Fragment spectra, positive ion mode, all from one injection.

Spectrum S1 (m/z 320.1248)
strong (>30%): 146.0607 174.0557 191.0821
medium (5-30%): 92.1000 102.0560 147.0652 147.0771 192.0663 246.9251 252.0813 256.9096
Small ions: 147.0771 C5H11N2O3+, 102.0560 C4H8NO2+. Elutes at 7.7 min. Energy setting: 30.

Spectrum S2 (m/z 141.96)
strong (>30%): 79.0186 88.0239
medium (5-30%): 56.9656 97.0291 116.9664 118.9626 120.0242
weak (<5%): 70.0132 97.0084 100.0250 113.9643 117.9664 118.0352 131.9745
No confident match or formula. Elutes at 7.5 min. Energy setting: 30.

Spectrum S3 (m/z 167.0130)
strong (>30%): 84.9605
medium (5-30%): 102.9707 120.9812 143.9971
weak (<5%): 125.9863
Reads as inorganic or metal-containing ion. Elutes at 7.6 min. Energy setting: 30.

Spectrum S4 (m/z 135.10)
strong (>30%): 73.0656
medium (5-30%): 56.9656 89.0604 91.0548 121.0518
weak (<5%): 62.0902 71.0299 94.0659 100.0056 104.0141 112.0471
Small ions: 89.0604 C4H9O2+. Elutes at 7.6 min. Energy setting: 30.

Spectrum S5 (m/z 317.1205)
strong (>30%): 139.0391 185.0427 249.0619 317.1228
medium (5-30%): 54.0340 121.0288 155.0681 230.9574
Small ions: 54.0340 C3H4N+. Elutes at 7.7 min. Energy setting: 30.

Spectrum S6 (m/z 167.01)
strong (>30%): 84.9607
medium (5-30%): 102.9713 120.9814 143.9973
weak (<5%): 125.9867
Probably not a sample metabolite as such: calcium adduct ion, CaC3H8N2O2Na+. Elutes at 7.8 min. Energy setting: 30.

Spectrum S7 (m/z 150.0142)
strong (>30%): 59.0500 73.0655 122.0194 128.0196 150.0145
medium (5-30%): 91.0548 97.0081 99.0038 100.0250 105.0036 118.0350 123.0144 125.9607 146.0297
No confident match or formula. Elutes at 7.7 min. Energy setting: 30.

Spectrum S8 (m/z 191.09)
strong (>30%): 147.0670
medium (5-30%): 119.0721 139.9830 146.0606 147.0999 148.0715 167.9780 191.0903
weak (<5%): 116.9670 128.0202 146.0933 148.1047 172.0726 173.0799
Reads as siloxane background ion. Elutes at 7.7 min. Energy setting: 30.

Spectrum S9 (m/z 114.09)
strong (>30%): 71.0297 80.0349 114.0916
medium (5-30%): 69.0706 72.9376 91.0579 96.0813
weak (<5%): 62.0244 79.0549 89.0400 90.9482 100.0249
Small ions: 96.0813 C6H10N+. The spectrum may be mixed. Elutes at 7.5 min. Energy setting: 30.

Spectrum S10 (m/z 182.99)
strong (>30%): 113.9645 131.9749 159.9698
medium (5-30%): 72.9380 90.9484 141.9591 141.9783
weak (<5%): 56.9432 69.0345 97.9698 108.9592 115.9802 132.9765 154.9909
Reads as inorganic or metal-containing ion. Elutes at 7.7 min. Energy setting: 30.

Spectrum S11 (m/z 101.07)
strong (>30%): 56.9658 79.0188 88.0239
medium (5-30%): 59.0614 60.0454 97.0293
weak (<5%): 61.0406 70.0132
Small ions: 60.0454 C2H6NO+, 59.0614 C2H7N2+. Elutes at 7.8 min. Energy setting: 30.

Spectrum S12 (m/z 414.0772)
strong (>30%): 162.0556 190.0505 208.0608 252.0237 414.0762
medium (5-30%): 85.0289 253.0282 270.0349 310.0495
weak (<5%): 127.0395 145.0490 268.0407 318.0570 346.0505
Small ions: 85.0289 C4H5O2+. Elutes at 7.6 min. Energy setting: 30.

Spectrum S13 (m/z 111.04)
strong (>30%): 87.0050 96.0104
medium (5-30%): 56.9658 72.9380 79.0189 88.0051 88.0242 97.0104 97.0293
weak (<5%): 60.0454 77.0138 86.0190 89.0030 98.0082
Not annotated. Elutes at 7.8 min. Energy setting: 30.

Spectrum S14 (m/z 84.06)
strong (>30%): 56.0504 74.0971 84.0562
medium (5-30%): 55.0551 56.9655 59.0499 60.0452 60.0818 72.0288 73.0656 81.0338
Not annotated. The spectrum may be mixed. Elutes at 7.6 min. Energy setting: 30.

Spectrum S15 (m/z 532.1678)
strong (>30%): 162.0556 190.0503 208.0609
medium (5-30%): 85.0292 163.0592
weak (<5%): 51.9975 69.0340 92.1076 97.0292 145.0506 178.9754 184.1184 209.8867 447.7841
Small ions: 85.0292 C4H5O2+. Elutes at 7.7 min. Energy setting: 30.

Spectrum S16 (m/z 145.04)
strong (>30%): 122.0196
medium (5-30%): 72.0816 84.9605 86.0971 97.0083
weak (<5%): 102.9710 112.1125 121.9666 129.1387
No annotation. Elutes at 7.5 min. Energy setting: 30.

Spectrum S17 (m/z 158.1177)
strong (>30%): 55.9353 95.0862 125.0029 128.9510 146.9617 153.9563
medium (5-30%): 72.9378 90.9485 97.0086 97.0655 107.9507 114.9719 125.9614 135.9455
Small ions: 97.0655 C6H9O+, 95.0862 C7H11+. The spectrum may be mixed. Elutes at 7.6 min. Energy setting: 30.

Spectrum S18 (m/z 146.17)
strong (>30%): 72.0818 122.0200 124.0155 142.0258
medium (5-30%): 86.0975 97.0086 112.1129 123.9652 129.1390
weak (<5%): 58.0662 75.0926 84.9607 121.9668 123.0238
No confident match or formula. Elutes at 7.8 min. Energy setting: 30.

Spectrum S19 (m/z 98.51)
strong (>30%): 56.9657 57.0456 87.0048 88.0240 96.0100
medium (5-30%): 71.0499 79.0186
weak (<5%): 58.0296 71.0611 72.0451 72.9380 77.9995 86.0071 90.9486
No confident match or formula. Elutes at 7.6 min. Energy setting: 30.

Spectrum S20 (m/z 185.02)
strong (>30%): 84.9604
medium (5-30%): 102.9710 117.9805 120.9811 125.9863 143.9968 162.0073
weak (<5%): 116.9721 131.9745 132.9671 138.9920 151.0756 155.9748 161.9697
Reads as inorganic or metal-containing ion. Elutes at 7.5 min. Energy setting: 30.

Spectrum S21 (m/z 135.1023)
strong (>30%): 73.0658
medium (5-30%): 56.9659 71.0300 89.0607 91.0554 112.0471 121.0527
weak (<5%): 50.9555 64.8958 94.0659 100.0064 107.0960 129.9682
Small ions: 89.0607 C4H9O2+, 73.0658 C4H9O+. Elutes at 7.7 min. Energy setting: 30.

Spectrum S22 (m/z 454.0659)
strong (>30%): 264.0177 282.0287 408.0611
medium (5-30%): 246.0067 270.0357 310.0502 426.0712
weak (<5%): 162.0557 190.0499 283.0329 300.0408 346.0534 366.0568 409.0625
Not annotated. Elutes at 7.7 min. Energy setting: 30.

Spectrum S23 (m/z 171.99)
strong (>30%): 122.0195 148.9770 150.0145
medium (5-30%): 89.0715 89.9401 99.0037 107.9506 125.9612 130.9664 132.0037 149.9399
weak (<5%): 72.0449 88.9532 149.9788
Probably not a sample metabolite as such: iron adduct ion, FeC2H9N2O2Na+. Elutes at 7.8 min. Energy setting: 30.

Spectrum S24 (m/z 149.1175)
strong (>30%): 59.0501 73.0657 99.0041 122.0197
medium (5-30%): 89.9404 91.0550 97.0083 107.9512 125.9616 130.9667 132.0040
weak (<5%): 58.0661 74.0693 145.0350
Small ions: 73.0657 C4H9O+, 59.0501 C3H7O+. Elutes at 7.6 min. Energy setting: 30.

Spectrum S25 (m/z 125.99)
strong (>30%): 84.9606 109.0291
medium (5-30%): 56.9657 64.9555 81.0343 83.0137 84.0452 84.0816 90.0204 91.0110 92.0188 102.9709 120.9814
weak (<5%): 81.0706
Unassigned. Elutes at 7.8 min. Energy setting: 30.

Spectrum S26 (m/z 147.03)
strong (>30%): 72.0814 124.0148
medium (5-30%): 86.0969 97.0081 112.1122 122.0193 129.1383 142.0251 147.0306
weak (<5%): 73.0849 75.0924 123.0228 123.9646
Not annotated. Elutes at 7.5 min. Energy setting: 30.

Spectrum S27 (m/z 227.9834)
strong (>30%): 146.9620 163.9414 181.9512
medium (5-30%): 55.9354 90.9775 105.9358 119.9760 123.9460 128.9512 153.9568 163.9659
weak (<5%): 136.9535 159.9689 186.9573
Reads as inorganic or metal-containing ion. Elutes at 7.7 min. Energy setting: 30.

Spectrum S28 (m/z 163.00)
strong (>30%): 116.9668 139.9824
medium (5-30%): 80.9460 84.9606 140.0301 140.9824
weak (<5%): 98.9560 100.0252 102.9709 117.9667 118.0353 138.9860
Reads as inorganic or metal-containing ion. Elutes at 7.8 min. Energy setting: 30.

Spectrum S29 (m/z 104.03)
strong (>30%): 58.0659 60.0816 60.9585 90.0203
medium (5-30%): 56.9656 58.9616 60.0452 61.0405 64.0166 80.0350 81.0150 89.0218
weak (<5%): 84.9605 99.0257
No annotation. Elutes at 7.5 min. Energy setting: 30.

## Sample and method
Organism or sample type: Zea mays
Acquired on: Thermo Q Exactive Orbitrap
Time: 16 days after pollination
Method: positive mode
Treatment: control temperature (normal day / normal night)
Material: Maize kernel
This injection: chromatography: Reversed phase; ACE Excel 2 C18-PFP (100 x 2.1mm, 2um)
Project: 2014 Biotron Experiment Metabolites
